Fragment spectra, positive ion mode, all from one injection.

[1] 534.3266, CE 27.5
431.2426 (29.4) = C25H35O6+ / 337.2007 (37.9) / 267.1585 (29.2) = C15H23O4+ / 239.1273 (50.3) = C13H19O4+ / 119.0855 (32.9) = C9H11+ / 91.0547 (35.0) = C7H7+ / 81.0704 (28.2) = C6H9+ / 81.0340 (100.0) = C5H5O+ / 79.0548 (31.1) = C6H7+ / 67.0550 (28.3) = C5H7+
ID: Likely formula C26H44O10 ([M+NH4]+, ion C26H48NO10+). Estimated probability 0.78.

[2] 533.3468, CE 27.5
533.3464 (64.3) = C31H49O7+ (precursor) / 121.1013 (51.1) = C9H13+ / 107.0858 (44.6) = C8H11+ / 105.0702 (49.7) = C8H9+ / 95.0860 (52.9) = C7H11+ / 93.0704 (100.0) = C7H9+ / 91.0547 (66.9) = C7H7+ / 81.0705 (88.5) = C6H9+ / 79.0548 (94.8) = C6H7+ / 67.0550 (98.7) = C5H7+
ID: Best ion formula, uncertain: C31H49O7+. Estimated probability 0.81.

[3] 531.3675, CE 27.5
513.3566 (36.4) = C32H49O5+ (loss of H2O) / 253.1430 (39.8) = C14H21O4+ / 133.1010 (62.9) = C10H13+ / 105.0701 (49.7) = C8H9+ / 95.0859 (36.6) = C7H11+ / 93.0703 (45.8) = C7H9+ / 91.0547 (100.0) = C7H7+ / 81.0704 (70.1) = C6H9+ / 79.0548 (46.3) = C6H7+ / 67.0549 (70.6) = C5H7+
ID: Likely formula C32H50O6 ([M+H]+, ion C32H51O6+). Estimated probability 0.74.

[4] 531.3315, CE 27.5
531.3300 (100.0) = C31H47O7+ (precursor) / 513.3198 (65.0) / 195.0030 (52.0) / 105.0702 (79.6) = C8H9+ / 95.0860 (58.2) = C7H11+ / 93.0704 (70.6) = C7H9+ / 91.0547 (68.4) = C7H7+ / 81.0705 (76.5) = C6H9+ / 79.0549 (84.6) = C6H7+ / 67.0550 (81.3) = C5H7+
ID: Best ion formula, uncertain: C31H47O7+. Estimated probability 0.77.

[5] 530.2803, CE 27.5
301.1642 (55.1) / 283.1539 (100.0) = C15H23O5+ / 227.1269 (19.6) / 209.1171 (72.1) = C12H17O3+ / 121.1013 (31.9) = C9H13+ / 93.0703 (26.7) = C7H9+ / 86.0970 (19.4) / 81.0703 (21.7) = C6H9+ / 79.0549 (22.4) = C6H7+ / 67.0549 (23.5) = C5H7+
ID: Likely formula C22H40O13 ([M+NH4]+, ion C22H44NO13+). Estimated probability 0.90.

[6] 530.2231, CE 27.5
309.1326 (21.1) / 201.1119 (6.6) = C10H17O4+ / 183.1020 (6.7) = C10H15O3+ / 165.0910 (91.1) = C10H13O2+ / 137.0959 (100.0) = C9H13O+ / 109.1014 (38.9) = C8H13+ / 109.0287 (12.4) = C6H5O2+ / 81.0706 (10.1) = C6H9+ / 81.0341 (13.2) = C5H5O+ / 67.0549 (16.0) = C5H7+
ID: Best ion formula, uncertain: C24H36NO12+. Estimated probability 0.51.

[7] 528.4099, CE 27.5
511.3847 (8.3) = C26H55O9+ (loss of NH3) / 371.2281 (6.9) = C16H35O9+ / 229.2156 (9.5) = C14H29O2+ / 177.1120 (19.8) = C8H17O4+ / 133.0859 (52.5) = C6H13O3+ / 89.0602 (100.0) = C4H9O2+ / 85.1017 (25.9) = C6H13+ / 73.0655 (8.5) = C4H9O+ / 71.0862 (31.4) = C5H11+ / 57.0707 (29.7) = C4H9+
ID: [M+NH4]+ of C26H54O9; a weak lead is CCCCCCCCCCOCCOCCOCCOCCOCCOCCOCCOCCO or something close to it. Likely class: Organooxygen compounds. Estimated probability 0.70.
Structure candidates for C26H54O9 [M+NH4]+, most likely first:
- CCCCCCCCCCOCCOCCOCCOCCOCCOCCOCCOCCO (0.70)
- none of these (0.30)

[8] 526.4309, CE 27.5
509.4047 (17.2) = C27H57O8+ (loss of NH3) / 327.2009 (21.9) = C14H31O8+ / 177.1120 (27.3) / 133.0860 (66.9) / 99.1173 (7.2) = C7H15+ / 89.0602 (100.0) / 85.1017 (33.5) = C6H13+ / 71.0862 (56.6) = C5H11+ / 69.0705 (8.9) = C5H9+ / 57.0707 (59.0) = C4H9+
ID: [M+NH4]+ of C27H56O8; a weak lead is CCCCCCCCCCCCCOCCOCCOCCOCCOCCOCCOCCO or something close to it. Likely class: Organooxygen compounds. Estimated probability 0.68.
Structure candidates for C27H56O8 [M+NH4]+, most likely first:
- CCCCCCCCCCCCCOCCOCCOCCOCCOCCOCCOCCO (0.68)
- CC(C)CCCCCCCCCCOCCOCCOCCOCCOCCOCCOCCO (0.04)
- none of these (0.28)

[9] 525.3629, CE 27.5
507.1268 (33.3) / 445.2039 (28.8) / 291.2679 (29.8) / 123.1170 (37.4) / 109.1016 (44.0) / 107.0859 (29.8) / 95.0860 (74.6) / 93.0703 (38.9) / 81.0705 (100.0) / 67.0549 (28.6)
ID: By mass alone: 123.1170 C9H15+, 109.1016 C8H13+, 107.0859 C8H11+, 95.0860 C7H11+, 93.0703 C7H9+, 81.0705 C6H9+.

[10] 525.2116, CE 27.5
335.1636 (100.0) = C22H23O3+ / 317.1531 (26.8) = C22H21O2+ / 289.1579 (12.9) / 229.1218 (21.6) = C15H17O2+ / 183.1167 (15.0) = C14H15+ / 165.0546 (11.9) = C9H9O3+ / 155.0852 (16.8) = C12H11+ / 121.0648 (42.4) = C8H9O+ / 107.0493 (28.3) = C7H7O+ / 91.0546 (21.4) = C7H7+
ID: Best ion formula, uncertain: C29H33O9+. Estimated probability 0.88.

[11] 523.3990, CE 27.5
523.3970 (31.1) = C31H55O6+ (precursor) / 505.3903 (27.3) = C31H53O5+ (loss of H2O) / 313.2731 (50.2) / 267.1589 (36.1) = C15H23O4+ / 193.1222 (100.0) = C12H17O2+ / 95.0859 (28.8) = C7H11+ / 81.0705 (28.2) = C6H9+ / 81.0341 (51.4) = C5H5O+ / 67.0550 (23.2) = C5H7+ / 57.0707 (30.6) = C4H9+
ID: Likely formula C31H54O6 ([M+H]+, ion C31H55O6+). Estimated probability 0.82.

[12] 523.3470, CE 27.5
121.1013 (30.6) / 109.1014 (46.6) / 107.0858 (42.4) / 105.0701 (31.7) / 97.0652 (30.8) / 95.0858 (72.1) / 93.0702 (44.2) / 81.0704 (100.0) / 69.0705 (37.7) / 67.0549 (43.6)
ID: By mass alone: 121.1013 C9H13+, 109.1014 C8H13+, 107.0858 C8H11+, 105.0701 C8H9+, 97.0652 C6H9O+, 95.0858 C7H11+, 93.0702 C7H9+, 81.0704 C6H9+.

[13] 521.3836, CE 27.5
521.3842 (67.5) = C31H53O6+ (precursor) / 227.1275 (100.0) = C12H19O4+ / 163.1117 (52.7) = C11H15O+ / 135.1167 (38.5) = C10H15+ / 95.0859 (51.5) = C7H11+ / 93.0703 (34.7) = C7H9+ / 81.0705 (38.3) = C6H9+ / 79.0549 (29.4) = C6H7+ / 67.0550 (30.2) = C5H7+ / 57.0706 (28.2) = C4H9+
ID: Best ion formula, uncertain: C31H53O6+. Estimated probability 0.81.

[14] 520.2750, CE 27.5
219.1738 (35.1) = C15H23O+ / 139.1116 (19.9) = C9H15O+ / 135.1169 (24.8) = C10H15+ / 121.1013 (100.0) = C9H13+ / 107.0857 (24.8) = C8H11+ / 105.0701 (21.9) = C8H9+ / 93.0703 (31.3) = C7H9+ / 81.0705 (31.2) = C6H9+ / 69.0706 (32.3) = C5H9+ / 55.0550 (65.9) = C4H7+
ID: Likely formula C24H38O11 ([M+NH4]+, ion C24H42NO11+). Estimated probability 0.87.

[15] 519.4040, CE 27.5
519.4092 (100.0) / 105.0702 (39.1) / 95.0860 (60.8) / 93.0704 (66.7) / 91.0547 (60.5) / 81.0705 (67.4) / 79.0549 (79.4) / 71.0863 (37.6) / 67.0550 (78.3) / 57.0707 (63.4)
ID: By mass alone: 105.0702 C8H9+, 95.0860 C7H11+, 93.0704 C7H9+, 91.0547 C7H7+, 81.0705 C6H9+. Commonly read as 91.0547 (benzyl or tropylium), though other structures fit.

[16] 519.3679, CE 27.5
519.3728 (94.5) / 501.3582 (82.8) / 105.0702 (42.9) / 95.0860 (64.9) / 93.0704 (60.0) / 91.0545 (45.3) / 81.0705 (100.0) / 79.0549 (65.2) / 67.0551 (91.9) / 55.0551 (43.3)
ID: Precursor loses H2O to 501.3582. By mass alone: 105.0702 C8H9+, 95.0860 C7H11+, 93.0704 C7H9+, 91.0545 C7H7+, 81.0705 C6H9+. Commonly read as 91.0545 (benzyl or tropylium), though other structures fit.

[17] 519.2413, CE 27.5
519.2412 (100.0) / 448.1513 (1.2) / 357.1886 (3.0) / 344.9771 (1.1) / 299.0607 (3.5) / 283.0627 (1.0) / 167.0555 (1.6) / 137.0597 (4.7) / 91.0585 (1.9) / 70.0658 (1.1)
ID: Precursor loses C6H10O5 to 357.1886.

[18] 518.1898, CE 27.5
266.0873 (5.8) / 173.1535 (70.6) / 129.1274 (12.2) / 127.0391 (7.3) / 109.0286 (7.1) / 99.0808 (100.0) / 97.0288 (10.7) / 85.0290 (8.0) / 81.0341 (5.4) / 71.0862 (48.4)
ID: By mass alone: 173.1535 C10H21O2+, 129.1274 C8H17O+, 127.0391 C6H7O3+, 109.0286 C6H5O2+, 99.0808 C6H11O+, 97.0288 C5H5O2+, 85.0290 C4H5O2+, 81.0341 C5H5O+.

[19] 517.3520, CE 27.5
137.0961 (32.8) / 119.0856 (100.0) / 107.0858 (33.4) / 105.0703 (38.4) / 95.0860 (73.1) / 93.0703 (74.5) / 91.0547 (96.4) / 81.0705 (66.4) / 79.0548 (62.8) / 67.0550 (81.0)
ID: By mass alone: 137.0961 C9H13O+, 119.0856 C9H11+, 107.0858 C8H11+, 105.0703 C8H9+, 95.0860 C7H11+, 93.0703 C7H9+, 91.0547 C7H7+, 81.0705 C6H9+, 79.0548 C6H7+. Commonly read as 91.0547 (benzyl or tropylium), though other structures fit.

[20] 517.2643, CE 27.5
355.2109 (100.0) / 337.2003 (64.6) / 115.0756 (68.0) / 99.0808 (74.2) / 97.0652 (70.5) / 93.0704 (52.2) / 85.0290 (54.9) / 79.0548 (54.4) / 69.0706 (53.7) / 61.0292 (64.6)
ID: Ranked ion formulas (unconfirmed): C25H41O11+ 0.68. Under C25H41O11+: main product ions: 355.2109 C19H31O6+, 115.0756 C6H11O2+, 99.0808 C6H11O+, 97.0652 C6H9O+, 93.0704 C7H9+, 85.0290 C4H5O2+, 79.0548 C6H7+, 69.0706 C5H9+, 61.0292 C2H5O2+.

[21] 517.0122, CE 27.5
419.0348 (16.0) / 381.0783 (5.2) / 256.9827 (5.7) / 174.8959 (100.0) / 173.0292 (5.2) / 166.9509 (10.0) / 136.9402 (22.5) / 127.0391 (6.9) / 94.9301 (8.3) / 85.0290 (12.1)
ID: By mass alone: 127.0391 C6H7O3+, 85.0290 C4H5O2+.

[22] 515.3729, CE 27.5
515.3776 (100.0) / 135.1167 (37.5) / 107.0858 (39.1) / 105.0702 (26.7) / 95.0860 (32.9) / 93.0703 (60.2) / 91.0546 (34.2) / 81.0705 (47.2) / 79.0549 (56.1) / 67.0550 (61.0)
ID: By mass alone: 135.1167 C10H15+, 107.0858 C8H11+, 105.0702 C8H9+, 95.0860 C7H11+, 93.0703 C7H9+, 91.0546 C7H7+, 81.0705 C6H9+. Commonly read as 91.0546 (benzyl or tropylium), though other structures fit.

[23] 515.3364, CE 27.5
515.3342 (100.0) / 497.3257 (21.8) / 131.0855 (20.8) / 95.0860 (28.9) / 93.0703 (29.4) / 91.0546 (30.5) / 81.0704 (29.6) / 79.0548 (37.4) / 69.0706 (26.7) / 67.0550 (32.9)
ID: By mass alone: 131.0855 C10H11+, 95.0860 C7H11+, 93.0703 C7H9+, 91.0546 C7H7+, 81.0704 C6H9+, 79.0548 C6H7+. Commonly read as 91.0546 (benzyl or tropylium), though other structures fit.

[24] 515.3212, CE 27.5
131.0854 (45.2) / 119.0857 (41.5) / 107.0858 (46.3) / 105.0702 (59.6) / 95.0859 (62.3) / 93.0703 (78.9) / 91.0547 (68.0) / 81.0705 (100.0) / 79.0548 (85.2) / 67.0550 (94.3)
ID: By mass alone: 131.0854 C10H11+, 119.0857 C9H11+, 107.0858 C8H11+, 105.0702 C8H9+, 95.0859 C7H11+, 93.0703 C7H9+, 91.0547 C7H7+, 81.0705 C6H9+, 79.0548 C6H7+. Commonly read as 91.0547 (benzyl or tropylium), though other structures fit.

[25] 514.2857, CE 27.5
309.1704 (9.4) / 285.1694 (100.0) / 267.1585 (40.4) = C15H23O4+ / 193.1222 (74.9) = C12H17O2+ / 175.1115 (12.4) = C12H15O+ / 157.1005 (9.7) = C12H13+ / 111.0808 (10.3) = C7H11O+ / 95.0496 (23.9) = C6H7O+ / 83.0861 (22.7) = C6H11+ / 81.0341 (96.4) = C5H5O+
ID: Likely formula C22H40O12 ([M+NH4]+, ion C22H44NO12+). Estimated probability 0.96.

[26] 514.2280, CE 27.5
309.1331 (24.3) = C16H21O6+ / 201.1118 (6.9) = C10H17O4+ / 183.1012 (7.9) = C10H15O3+ / 165.0910 (89.1) = C10H13O2+ / 137.0960 (100.0) = C9H13O+ / 109.1014 (41.9) = C8H13+ / 109.0287 (13.6) = C6H5O2+ / 81.0705 (9.7) = C6H9+ / 81.0342 (11.6) = C5H5O+ / 67.0550 (17.1) = C5H7+
ID: Best ion formula, uncertain: C24H36NO11+. Estimated probability 0.72.

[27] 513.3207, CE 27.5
513.3203 (100.0) = C31H45O6+ (precursor) / 119.0856 (27.5) = C9H11+ / 105.0702 (34.4) = C8H9+ / 95.0859 (26.7) = C7H11+ / 93.0704 (26.3) = C7H9+ / 91.0547 (38.2) = C7H7+ / 81.0704 (33.4) = C6H9+ / 81.0341 (49.0) = C5H5O+ / 79.0548 (33.8) = C6H7+ / 67.0549 (35.9) = C5H7+
ID: Best ion formula, uncertain: C31H45O6+. Estimated probability 0.78.

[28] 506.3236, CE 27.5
337.2733 (100.0) = C21H37O3+ / 170.0576 (53.8) = C4H13NO4P+ / 95.0859 (24.2) = C7H11+ / 93.0703 (10.0) = C7H9+ / 81.0705 (31.9) = C6H9+ / 79.0548 (10.2) = C6H7+ / 72.0814 (66.0) = C4H10N+ / 69.0706 (19.6) = C5H9+ / 67.0549 (33.7) = C5H7+ / 55.0550 (15.1) = C4H7+
ID: [M+H]+ of C25H48NO7P; a weak lead is CCCCCC=CCC=CCCCCCCCC(=O)OC(CO)COP(=O)(O)OCCN(C)C or something close to it. Likely class: Glycerophospholipids. Estimated probability 0.52.
Structure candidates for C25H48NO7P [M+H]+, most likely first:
- CCCCCC=CCC=CCCCCCCCC(=O)OC(CO)COP(=O)(O)OCCN(C)C (0.24)
- CCCCCC=CCC=CCCCCCCCC(=O)OCC(O)COP(=O)(O)OCCN(C)C (in silico) (0.07)
- none of these (0.69)

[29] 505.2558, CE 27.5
333.2421 (100.0) = C21H33O3+ / 259.2056 (33.6) = C18H27O+ / 241.1949 (42.6) = C18H25+ / 133.1010 (23.6) = C10H13+ / 119.0858 (27.8) = C9H11+ / 105.0701 (24.1) = C8H9+ / 98.9846 (63.5) = H4O4P+ / 93.0703 (28.0) = C7H9+ / 91.0546 (26.4) = C7H7+ / 81.0705 (27.5) = C6H9+
ID: Likely the lipid LPG 18:4 (C24H41O9P, [M+H]+). Estimated probability 0.83.

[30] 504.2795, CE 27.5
376.2325 (8.8) = C18H34NO7+ / 342.2269 (9.1) = C18H32NO5+ / 214.1799 (100.0) = C12H24NO2+ / 196.1692 (7.0) = C12H22NO+ / 154.1591 (3.6) / 116.1071 (15.1) = C6H14NO+ / 101.0601 (3.6) / 86.0607 (4.0) = C4H8NO+ / 85.0290 (3.6) / 71.0861 (5.1) = C5H11+
ID: Best ion formula, uncertain: C24H42NO10+. Estimated probability 0.75.

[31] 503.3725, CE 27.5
503.3741 (94.8) = C31H51O5+ (precursor) / 193.1222 (38.3) = C12H17O2+ / 97.1016 (31.0) = C7H13+ / 95.0496 (25.3) = C6H7O+ / 91.0546 (19.3) = C7H7+ / 83.0861 (58.9) = C6H11+ / 81.0704 (20.4) = C6H9+ / 81.0341 (100.0) = C5H5O+ / 69.0706 (44.8) = C5H9+ / 55.0550 (48.7) = C4H7+
ID: Best ion formula, uncertain: C31H51O5+. Estimated probability 0.90.

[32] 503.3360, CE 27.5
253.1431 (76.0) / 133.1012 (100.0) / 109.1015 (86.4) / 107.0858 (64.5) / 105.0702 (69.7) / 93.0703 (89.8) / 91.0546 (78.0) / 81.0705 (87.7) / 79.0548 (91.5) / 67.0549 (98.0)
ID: By mass alone: 133.1012 C10H13+, 109.1015 C8H13+, 107.0858 C8H11+, 105.0702 C8H9+, 93.0703 C7H9+, 91.0546 C7H7+, 81.0705 C6H9+, 79.0548 C6H7+. Commonly read as 91.0546 (benzyl or tropylium), though other structures fit.

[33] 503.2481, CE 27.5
311.1272 (26.8) / 237.1846 (100.0) = C15H25O2+ / 219.1742 (38.9) = C15H23O+ / 159.1170 (16.1) = C12H15+ / 151.1116 (15.7) = C10H15O+ / 121.1013 (70.4) = C9H13+ / 109.1015 (20.5) = C8H13+ / 93.0703 (19.1) = C7H9+ / 83.0497 (60.6) = C5H7O+ / 55.0550 (29.0) = C4H7+
ID: Likely formula C24H38O11 ([M+H]+, ion C24H39O11+). Estimated probability 0.82.

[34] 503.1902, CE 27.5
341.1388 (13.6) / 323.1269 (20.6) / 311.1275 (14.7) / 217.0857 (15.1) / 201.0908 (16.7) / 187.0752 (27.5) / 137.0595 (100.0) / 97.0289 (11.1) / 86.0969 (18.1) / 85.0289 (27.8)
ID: Precursor loses C6H10O5 to 341.1388, C6H12O6 to 323.1269. By mass alone: 97.0289 C5H5O2+, 86.0969 C5H12N+, 85.0289 C4H5O2+. Commonly read as 86.0969 (leucine or isoleucine immonium), though other structures fit.

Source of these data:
Species named by the depositors: Oenanthe javanica
Mass spectrometer: Q Exactive
Dataset: Reference metabolome of Oenanthe javanica, several tissues, redundant spectra removed
